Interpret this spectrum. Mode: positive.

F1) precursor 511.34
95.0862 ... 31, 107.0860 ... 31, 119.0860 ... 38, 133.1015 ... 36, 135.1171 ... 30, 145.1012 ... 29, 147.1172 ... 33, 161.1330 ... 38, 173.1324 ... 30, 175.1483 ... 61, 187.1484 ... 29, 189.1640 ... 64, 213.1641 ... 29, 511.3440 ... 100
By mass alone: 173.1324 C13H17+, 161.1330 C12H17+, 119.0860 C9H11+, 107.0860 C8H11+, 95.0862 C7H11+. No confident formula. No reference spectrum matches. RT = 5.9 min

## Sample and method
Sample origin: Euphorbiaceae
Acquired on: Q-Exactive Plus
Preparation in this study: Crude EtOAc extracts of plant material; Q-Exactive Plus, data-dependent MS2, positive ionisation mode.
Extract: ethyl acetate
Setting: New Caledonia
Material: plant crude extract
Method: Q-Exactive Plus, ddMS2, positive mode
Dataset: New Caledonian Euphorbiaceae part1
Tags: euphorbiaceae, new-caledonia
